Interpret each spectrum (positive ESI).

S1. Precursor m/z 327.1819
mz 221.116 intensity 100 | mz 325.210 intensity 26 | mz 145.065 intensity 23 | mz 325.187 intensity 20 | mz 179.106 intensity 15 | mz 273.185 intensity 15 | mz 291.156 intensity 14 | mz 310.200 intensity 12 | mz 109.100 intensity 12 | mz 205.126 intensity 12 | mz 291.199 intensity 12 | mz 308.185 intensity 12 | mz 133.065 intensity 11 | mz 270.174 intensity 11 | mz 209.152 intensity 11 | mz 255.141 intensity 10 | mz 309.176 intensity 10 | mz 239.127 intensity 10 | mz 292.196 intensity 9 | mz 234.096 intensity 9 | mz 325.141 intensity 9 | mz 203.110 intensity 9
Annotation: Tentative formulas, best first: C18H23N4O2+ 0.12. RT 187 s.

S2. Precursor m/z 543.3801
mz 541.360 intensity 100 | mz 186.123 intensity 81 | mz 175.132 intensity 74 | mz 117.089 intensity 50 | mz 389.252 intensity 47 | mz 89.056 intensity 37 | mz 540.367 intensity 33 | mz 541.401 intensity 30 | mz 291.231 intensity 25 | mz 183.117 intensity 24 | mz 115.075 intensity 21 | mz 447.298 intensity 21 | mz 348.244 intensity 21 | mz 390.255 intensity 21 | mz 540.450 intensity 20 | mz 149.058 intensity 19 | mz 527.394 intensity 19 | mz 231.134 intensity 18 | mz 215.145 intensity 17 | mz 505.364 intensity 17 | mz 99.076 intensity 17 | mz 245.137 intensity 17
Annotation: Tentative formulas, best first: C32H51N2O5+ 0.13. RT 312 s.

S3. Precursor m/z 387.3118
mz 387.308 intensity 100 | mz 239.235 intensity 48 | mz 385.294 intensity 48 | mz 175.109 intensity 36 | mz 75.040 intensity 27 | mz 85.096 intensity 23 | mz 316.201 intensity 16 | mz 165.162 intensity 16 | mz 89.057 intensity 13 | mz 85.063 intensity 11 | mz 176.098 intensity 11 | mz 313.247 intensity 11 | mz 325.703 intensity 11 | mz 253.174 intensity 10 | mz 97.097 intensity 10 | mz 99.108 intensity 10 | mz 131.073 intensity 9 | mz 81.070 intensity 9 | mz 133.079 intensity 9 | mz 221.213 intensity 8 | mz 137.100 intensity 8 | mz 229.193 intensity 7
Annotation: Small ions: 81.070 C6H9+. Tentative formulas, best first: C23H39N4O+ 0.11. RT 302 s.

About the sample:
Organism: Homo sapiens
Acquired on: maXis
Material: skin
Clinical group: healthy
Project: DrugMetabolism
Repository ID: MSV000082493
